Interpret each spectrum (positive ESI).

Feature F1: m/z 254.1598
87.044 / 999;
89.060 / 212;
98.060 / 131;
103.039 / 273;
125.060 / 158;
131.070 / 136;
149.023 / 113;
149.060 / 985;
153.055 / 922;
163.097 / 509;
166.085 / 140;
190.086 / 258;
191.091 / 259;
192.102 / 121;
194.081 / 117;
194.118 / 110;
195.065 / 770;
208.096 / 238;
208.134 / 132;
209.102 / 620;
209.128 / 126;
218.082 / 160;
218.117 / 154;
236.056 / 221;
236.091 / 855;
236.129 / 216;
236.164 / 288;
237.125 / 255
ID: Composition C10H24NO6+; not identified further. A better scan would help confirm this. Retention time: 113 s.

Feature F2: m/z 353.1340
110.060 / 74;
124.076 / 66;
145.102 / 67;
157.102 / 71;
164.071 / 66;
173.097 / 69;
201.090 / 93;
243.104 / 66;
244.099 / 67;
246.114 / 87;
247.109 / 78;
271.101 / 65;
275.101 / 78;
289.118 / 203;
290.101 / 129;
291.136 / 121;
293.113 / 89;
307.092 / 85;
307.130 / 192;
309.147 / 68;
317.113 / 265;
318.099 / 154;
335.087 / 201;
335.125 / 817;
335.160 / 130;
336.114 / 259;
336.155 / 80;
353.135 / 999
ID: Best ion formula, uncertain: C16H21N2O7+. Retention time: 110 s.

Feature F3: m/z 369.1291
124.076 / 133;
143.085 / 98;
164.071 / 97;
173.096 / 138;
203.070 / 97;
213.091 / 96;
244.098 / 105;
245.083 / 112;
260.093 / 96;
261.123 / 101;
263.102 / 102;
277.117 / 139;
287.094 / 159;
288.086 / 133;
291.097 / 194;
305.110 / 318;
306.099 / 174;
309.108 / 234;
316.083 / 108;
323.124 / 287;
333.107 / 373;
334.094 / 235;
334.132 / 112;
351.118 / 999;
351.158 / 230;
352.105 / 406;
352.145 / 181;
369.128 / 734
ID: Composition C16H21N2O8+; not identified further. A better scan would help confirm this. Retention time: 115 s.
Assigned peaks: 124.076 C7H10NO+; 143.085 C11H11+; 164.071 C9H10NO2+; 173.096 C12H13O+; 203.070 C12H11O3+; 213.091 C14H13O2+; 244.098 C14H14NO3+; 261.123 C14H17N2O3+; 263.102 C13H15N2O4+; 277.117 C14H17N2O4+ (C2H4O4 lost); 305.110 C12H19NO8+•; 309.108 C14H17N2O6+ (C2H4O2 lost); 323.124 C15H19N2O6+ (CH2O2 lost); 351.118 C16H19N2O7+ (H2O lost); 369.128 C16H21N2O8+ precursor

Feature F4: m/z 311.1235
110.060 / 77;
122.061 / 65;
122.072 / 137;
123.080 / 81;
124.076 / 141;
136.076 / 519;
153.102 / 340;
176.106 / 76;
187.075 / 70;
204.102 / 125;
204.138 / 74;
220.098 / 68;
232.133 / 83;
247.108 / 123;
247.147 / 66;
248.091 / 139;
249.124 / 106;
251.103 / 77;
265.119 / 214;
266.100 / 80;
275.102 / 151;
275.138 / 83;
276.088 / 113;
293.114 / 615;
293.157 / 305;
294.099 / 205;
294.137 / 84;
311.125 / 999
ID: Likely formula C14H18N2O6 ([M+H]+, ion C14H19N2O6+). Retention time: 109 s.
Assigned peaks: 110.060 C6H8NO+; 122.061 C7H8NO+; 122.072 C8H10O+•; 123.080 C8H11O+; 124.076 C7H10NO+; 136.076 C8H10NO+; 153.102 C8H13N2O+; 176.106 C11H14NO+; 187.075 C12H11O2+; 204.102 C12H14NO2+; 204.138 C13H18NO+; 247.108 C13H15N2O3+ (CH2O2 + H2O lost); 248.091 C13H14NO4+ (CH5NO2 lost); 249.124 C13H17N2O3+ (CH2O3 lost); 251.103 C12H15N2O4+ (C2H4O2 lost); 265.119 C13H17N2O4+ (CH2O2 lost); 275.102 C14H15N2O4+ (2 H2O lost); 293.114 C14H17N2O5+ (H2O lost); 311.125 C14H19N2O6+ precursor

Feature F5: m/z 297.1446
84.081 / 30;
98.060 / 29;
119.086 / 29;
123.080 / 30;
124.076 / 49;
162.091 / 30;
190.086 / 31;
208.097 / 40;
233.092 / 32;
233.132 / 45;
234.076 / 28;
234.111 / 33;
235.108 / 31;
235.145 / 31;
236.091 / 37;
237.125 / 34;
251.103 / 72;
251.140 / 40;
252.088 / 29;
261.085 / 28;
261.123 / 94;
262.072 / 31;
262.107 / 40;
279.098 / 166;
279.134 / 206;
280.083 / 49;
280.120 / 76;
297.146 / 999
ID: Best ion formula, uncertain: C14H21N2O5+. Retention time: 93 s.
Assigned peaks: 84.081 C5H10N+; 98.060 C5H8NO+; 119.086 C9H11+; 123.080 C8H11O+; 124.076 C7H10NO+; 162.091 C10H12NO+; 190.086 C11H12NO2+; 208.097 C11H14NO3+ (C3H7NO2 lost); 233.092 C12H13N2O3+ (C2H8O2 lost); 234.076 C12H12NO4+ (C2H9NO lost); 235.108 C12H15N2O3+ (C2H6O2 lost); 235.145 C13H19N2O2+ (CH2O3 lost); 236.091 C12H14NO4+ (C2H7NO lost); 251.103 C12H15N2O4+ (C2H6O lost); 251.140 C13H19N2O3+ (CH2O2 lost); 252.088 C12H14NO5+ (C2H7N lost); 261.123 C14H17N2O3+ (2 H2O lost); 262.107 C14H16NO4+ (H2O + NH3 lost); 279.134 C14H19N2O4+ (H2O lost); 297.146 C14H21N2O5+ precursor

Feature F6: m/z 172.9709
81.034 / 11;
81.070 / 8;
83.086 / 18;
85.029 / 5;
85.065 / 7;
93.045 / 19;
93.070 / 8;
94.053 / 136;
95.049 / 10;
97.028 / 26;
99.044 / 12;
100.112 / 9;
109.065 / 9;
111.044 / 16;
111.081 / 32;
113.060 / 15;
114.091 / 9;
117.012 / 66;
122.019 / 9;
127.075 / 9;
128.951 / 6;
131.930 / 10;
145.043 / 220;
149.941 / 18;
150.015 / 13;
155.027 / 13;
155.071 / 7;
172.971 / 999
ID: Composition C5H6BrN2+; not identified further. A better scan would help confirm this. Retention time: 73 s.

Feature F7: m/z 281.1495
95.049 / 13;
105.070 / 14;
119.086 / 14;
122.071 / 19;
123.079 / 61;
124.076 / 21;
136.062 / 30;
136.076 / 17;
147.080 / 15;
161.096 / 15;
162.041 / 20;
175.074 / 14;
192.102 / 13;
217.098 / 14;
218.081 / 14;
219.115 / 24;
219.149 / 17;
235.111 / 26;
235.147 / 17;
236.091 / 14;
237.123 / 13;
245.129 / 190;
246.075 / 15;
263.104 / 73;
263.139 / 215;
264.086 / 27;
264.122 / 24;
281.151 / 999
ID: Composition C14H21N2O4+; not identified further. A better scan would help confirm this. Retention time: 117 s.
Assigned peaks: 95.049 C6H7O+; 105.070 C8H9+; 119.086 C9H11+; 124.076 C7H10NO+; 136.076 C8H10NO+; 147.080 C10H11O+; 161.096 C11H13O+; 192.102 C11H14NO2+ (C3H7NO2 lost); 217.098 C12H13N2O2+ (C2H8O2 lost); 218.081 C12H12NO3+ (C2H9NO lost); 219.149 C13H19N2O+ (CH2O3 lost); 236.091 C12H14NO4+ (C2H7N lost); 237.123 C12H17N2O3+ (C2H4O lost); 245.129 C14H17N2O2+ (2 H2O lost); 263.139 C14H19N2O3+ (H2O lost); 281.151 C14H21N2O4+ precursor

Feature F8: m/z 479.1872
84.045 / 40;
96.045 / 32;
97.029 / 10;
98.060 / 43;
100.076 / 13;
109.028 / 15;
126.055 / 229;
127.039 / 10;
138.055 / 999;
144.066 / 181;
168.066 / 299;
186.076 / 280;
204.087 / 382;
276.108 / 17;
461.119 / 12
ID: Likely (NAG)(NAM)-None, CC(=O)NC1C(OC2C(CO)OC(O)C(NC(C)=O)C2OC(C)C(=O)O)OC(CO)C(O)C1O or a close isomer (C19H32N2O13, [M+H-H2O]+). Retention time: 96 s.
Candidates, with the chance of each: (NAG)(NAM)-None, CC(=O)NC1C(OC2C(CO)OC(O)C(NC(C)=O)C2OC(C)C(=O)O)OC(CO)C(O)C1O as [M+H-H2O]+, p=0.48; (NAG)(anNAM)-None, CC(=O)NC1C(OC2C3COC(O3)C(NC(C)=O)C2OC(C)C(=O)O)OC(CO)C(O)C1O as [M+H]+, p=0.07; beta-MurNAc-(1->4)-GlcpNAc, CC(=O)NC1C(O)OC(CO)C(OC2OC(CO)C(O)C(OC(C)C(=O)O)C2NC(C)=O)C1O as [M+H-H2O]+, p=0.07; CC(=O)NC1C(OC(=O)C(C)OC2C(O)C(CO)OC(O)C2NC(C)=O)OC(CO)C(O)C1O as [M+H-H2O]+, p=0.03; something else, p=0.35
Assigned peaks: 98.060 C5H8NO+; 126.055 C6H8NO2+; 138.055 C7H8NO2+; 144.066 C6H10NO3+; 168.066 C8H10NO3+; 186.076 C8H12NO4+; 204.087 C8H14NO5+

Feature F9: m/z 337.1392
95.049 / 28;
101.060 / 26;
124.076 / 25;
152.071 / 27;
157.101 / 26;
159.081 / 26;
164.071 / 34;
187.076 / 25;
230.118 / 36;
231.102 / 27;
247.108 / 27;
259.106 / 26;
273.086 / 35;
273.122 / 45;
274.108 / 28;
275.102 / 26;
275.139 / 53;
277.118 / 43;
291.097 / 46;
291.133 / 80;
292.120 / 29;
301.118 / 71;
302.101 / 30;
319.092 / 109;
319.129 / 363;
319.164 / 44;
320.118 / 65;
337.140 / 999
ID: Likely formula C16H20N2O6 ([M+H]+, ion C16H21N2O6+). Retention time: 112 s.
Assigned peaks: 95.049 C6H7O+; 101.060 C5H9O2+; 124.076 C7H10NO+; 152.071 C8H10NO2+; 157.101 C12H13+; 159.081 C11H11O+; 164.071 C9H10NO2+; 187.076 C12H11O2+; 230.118 C14H16NO2+; 231.102 C14H15O3+; 247.108 C13H15N2O3+ (C3H6O3 lost); 274.108 C15H16NO4+ (CH5NO2 lost); 275.102 C14H15N2O4+ (C2H6O2 lost); 275.139 C15H19N2O3+ (CH2O3 lost); 277.118 C14H17N2O4+ (C2H4O2 lost); 291.097 C14H15N2O5+ (C2H6O lost); 291.133 C15H19N2O4+ (CH2O2 lost); 301.118 C16H17N2O4+ (2 H2O lost); 319.129 C16H19N2O5+ (H2O lost); 337.140 C16H21N2O6+ precursor

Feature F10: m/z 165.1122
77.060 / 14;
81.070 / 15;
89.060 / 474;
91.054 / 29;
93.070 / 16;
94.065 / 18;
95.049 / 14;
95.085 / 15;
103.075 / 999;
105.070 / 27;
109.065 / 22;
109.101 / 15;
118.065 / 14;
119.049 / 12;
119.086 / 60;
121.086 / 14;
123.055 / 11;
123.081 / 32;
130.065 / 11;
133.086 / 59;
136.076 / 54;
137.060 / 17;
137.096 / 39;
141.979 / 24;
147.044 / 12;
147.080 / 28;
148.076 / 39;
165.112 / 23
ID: Likely Triethylene glycol monomethyl ether, COCCOCCOCCO (C7H16O4, [M+H]+). Retention time: 116 s.
Candidates for C7H16O4 [M+H]+, with the chance of each: Triethylene glycol monomethyl ether, COCCOCCOCCO, p=0.73; something else, p=0.27
Assigned peaks: 89.060 C4H9O2+ (C3H8O2 lost); 103.075 C5H11O2+ from *CCOCCOC; 133.086 C6H13O3+ (CH4O lost); 165.112 C7H17O4+ precursor

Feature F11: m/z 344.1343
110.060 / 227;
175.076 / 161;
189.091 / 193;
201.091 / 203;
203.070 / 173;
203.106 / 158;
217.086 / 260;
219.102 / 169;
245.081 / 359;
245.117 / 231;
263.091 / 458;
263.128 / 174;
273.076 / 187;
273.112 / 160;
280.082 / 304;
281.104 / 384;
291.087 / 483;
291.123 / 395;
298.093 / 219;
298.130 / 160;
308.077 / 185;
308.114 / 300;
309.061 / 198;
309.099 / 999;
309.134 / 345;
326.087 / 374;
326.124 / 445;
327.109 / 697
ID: Composition C15H22NO8+; not identified further. Retention time: 111 s.
Assigned peaks: 175.076 C11H11O2+; 189.091 C12H13O2+; 201.091 C13H13O2+; 203.070 C12H11O3+; 203.106 C13H15O2+; 217.086 C13H13O3+; 219.102 C13H15O3+; 245.081 C14H13O4+ (CH9NO4 lost); 263.091 C14H15O5+ (CH7NO3 lost); 273.076 C15H13O5+ (H9NO3 lost); 280.082 C13H14NO6+ (C2H8O2 lost); 291.087 C15H15O6+ (2 H2O + NH3 lost); 298.093 C13H16NO7+ (C2H6O lost); 326.124 C15H20NO7+ (H2O lost)

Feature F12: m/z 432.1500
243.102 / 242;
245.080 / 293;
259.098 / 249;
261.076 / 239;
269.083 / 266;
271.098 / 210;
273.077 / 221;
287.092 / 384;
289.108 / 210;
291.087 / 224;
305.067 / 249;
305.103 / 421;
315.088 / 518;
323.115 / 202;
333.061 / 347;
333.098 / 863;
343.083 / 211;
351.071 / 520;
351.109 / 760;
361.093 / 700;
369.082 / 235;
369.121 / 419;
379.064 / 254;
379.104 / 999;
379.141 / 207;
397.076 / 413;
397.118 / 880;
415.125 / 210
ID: Likely formula C18H22O11 ([M+NH4]+, ion C18H26NO11+). Retention time: 92 s.

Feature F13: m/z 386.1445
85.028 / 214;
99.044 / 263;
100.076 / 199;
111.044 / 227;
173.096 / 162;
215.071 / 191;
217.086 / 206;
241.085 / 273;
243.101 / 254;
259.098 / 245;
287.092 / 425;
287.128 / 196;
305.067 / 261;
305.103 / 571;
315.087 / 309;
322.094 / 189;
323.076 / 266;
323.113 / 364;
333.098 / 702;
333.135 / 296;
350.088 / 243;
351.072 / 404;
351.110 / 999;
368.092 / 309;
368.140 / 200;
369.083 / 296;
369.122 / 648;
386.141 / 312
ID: Likely formula C17H20O9 ([M+NH4]+, ion C17H24NO9+). Retention time: 99 s.
Assigned peaks: 85.028 C4H5O2+; 99.044 C5H7O2+; 111.044 C6H7O2+; 173.096 C12H13O+; 217.086 C13H13O3+; 241.085 C15H13O3+; 243.101 C15H15O3+; 287.092 C16H15O5+ (CH9NO4 lost); 305.067 C15H13O7+ (C2H11NO2 lost); 305.103 C16H17O6+ (CH7NO3 lost); 315.087 C17H15O6+ (H9NO3 lost); 323.076 C15H15O8+ (C2H9NO lost); 323.113 C16H19O7+ (CH5NO2 lost); 333.098 C17H17O7+ (2 H2O + NH3 lost); 386.141 C17H24NO9+ precursor

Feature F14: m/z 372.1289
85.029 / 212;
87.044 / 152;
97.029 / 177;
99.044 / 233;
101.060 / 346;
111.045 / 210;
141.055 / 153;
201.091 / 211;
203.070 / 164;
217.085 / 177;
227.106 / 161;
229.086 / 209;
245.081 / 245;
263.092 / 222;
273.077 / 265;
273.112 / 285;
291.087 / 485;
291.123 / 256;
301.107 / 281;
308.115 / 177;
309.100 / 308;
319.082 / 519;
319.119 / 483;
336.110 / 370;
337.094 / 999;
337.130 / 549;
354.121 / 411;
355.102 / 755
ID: Composition C16H22NO9+; not identified further. Retention time: 105 s.
Assigned peaks: 85.029 C4H5O2+; 87.044 C4H7O2+; 97.029 C5H5O2+; 99.044 C5H7O2+; 101.060 C5H9O2+; 111.045 C6H7O2+; 141.055 C7H9O3+; 201.091 C13H13O2+; 203.070 C12H11O3+; 217.085 C13H13O3+; 227.106 C15H15O2+; 229.086 C14H13O3+; 245.081 C14H13O4+; 263.092 C14H15O5+; 273.077 C15H13O5+ (CH9NO4 lost); 291.087 C15H15O6+ (CH7NO3 lost); 319.082 C16H15O7+ (2 H2O + NH3 lost); 355.102 C16H19O9+ (NH3 lost)

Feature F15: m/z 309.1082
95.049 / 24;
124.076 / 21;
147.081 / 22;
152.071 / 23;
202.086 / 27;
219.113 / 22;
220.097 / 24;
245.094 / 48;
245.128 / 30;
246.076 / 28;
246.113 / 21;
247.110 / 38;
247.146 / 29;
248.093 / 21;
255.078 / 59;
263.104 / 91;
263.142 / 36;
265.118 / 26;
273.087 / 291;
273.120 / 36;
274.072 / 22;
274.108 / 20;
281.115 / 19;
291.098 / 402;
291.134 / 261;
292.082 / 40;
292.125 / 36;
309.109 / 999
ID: Likely formula C14H16N2O6 ([M+H]+, ion C14H17N2O6+). Retention time: 88 s.
Assigned peaks: 95.049 C6H7O+; 124.076 C7H10NO+; 147.081 C10H11O+; 152.071 C8H10NO2+; 202.086 C12H12NO2+; 219.113 C12H15N2O2+ (C2H2O4 lost); 220.097 C12H14NO3+ (C2H3NO3 lost); 246.076 C13H12NO4+ (CH5NO2 lost); 265.118 C13H17N2O4+ (CO2 lost); 273.087 C14H13N2O4+ (2 H2O lost); 291.098 C14H15N2O5+ (H2O lost); 292.082 C14H14NO6+ (NH3 lost); 309.109 C14H17N2O6+ precursor

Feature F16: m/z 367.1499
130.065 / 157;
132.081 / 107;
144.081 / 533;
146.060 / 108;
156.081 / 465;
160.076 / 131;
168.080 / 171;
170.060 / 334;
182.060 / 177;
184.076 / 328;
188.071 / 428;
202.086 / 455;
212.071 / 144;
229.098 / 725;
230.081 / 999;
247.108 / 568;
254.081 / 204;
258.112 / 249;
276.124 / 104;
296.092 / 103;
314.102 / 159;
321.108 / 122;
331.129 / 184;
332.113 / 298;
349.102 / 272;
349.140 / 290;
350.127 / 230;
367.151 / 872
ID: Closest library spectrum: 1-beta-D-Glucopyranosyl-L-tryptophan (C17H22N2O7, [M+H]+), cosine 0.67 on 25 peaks; too weak to name it. Formula candidates: C17H23N2O7+ (91% of fragment height). Top candidate: [M+H]+ of C17H22N2O7. If C17H23N2O7+: assigned ions: 349.140 C17H21N2O6+, 332.113 C17H18NO6+, 331.129 C17H19N2O5+, 321.108 C15H17N2O6+, 314.102 C17H16NO5+, 296.092 C17H14NO4+, 276.124 C15H18NO4+, 258.112 C15H16NO3+, 254.081 C15H12NO3+, 247.108 C13H15N2O3+, 230.081 C13H12NO3+, 229.098 C13H13N2O2+, 202.086 C12H12NO2+, 188.071 C11H10NO2+, 184.076 C12H10NO+, 182.060 C12H8NO+, 170.060 C11H8NO+, 168.080 C12H10N+, 160.076 C10H10NO+, 156.081 C11H10N+, 146.060 C9H8NO+, 144.081 C10H10N+, 132.081 C9H10N+, 130.065 C9H8N+. Losses from the precursor: H2O to 349.140, H2O + NH3 to 332.113, 2 H2O to 331.129, C2H6O to 321.108. Retention time: 83 s.

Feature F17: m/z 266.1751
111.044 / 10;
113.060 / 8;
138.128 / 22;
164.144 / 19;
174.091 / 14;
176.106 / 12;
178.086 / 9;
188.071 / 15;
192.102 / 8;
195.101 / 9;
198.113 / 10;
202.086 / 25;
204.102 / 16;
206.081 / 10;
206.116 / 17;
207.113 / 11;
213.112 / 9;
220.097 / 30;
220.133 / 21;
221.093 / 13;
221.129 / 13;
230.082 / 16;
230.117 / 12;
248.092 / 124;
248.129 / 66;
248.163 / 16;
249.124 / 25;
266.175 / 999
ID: Composition C15H24NO3+; not identified further. A better scan would help confirm this. Retention time: 108 s.

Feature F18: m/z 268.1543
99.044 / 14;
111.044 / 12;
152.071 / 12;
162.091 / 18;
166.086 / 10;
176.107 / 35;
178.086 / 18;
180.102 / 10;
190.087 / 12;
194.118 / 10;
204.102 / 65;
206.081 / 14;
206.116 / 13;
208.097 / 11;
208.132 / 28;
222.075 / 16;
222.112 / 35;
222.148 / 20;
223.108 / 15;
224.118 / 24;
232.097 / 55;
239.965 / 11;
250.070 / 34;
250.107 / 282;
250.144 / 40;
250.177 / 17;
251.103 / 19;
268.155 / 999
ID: Composition C14H22NO4+; not identified further. Retention time: 114 s.

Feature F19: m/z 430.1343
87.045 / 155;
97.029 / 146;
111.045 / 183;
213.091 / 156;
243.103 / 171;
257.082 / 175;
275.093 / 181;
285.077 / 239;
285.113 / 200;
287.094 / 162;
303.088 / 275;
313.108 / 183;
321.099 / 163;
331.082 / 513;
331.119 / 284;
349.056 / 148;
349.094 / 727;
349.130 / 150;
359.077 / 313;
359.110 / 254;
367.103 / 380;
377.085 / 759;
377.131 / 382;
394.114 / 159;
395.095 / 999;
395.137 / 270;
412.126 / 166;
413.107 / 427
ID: Composition C18H24NO11+; not identified further. Retention time: 85 s.

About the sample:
Source given for the study: environmental samples
Mass spectrometer: Q Exactive
Preparation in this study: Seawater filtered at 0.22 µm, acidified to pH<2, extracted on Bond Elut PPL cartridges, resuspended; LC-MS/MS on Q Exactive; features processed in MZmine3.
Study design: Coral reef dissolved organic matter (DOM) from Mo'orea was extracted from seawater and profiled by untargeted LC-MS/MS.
Setting: coral reef, Mo'orea
Method: Q Exactive LC-MS/MS, PPL extract
Material: seawater DOM (PPL extract)
Dataset: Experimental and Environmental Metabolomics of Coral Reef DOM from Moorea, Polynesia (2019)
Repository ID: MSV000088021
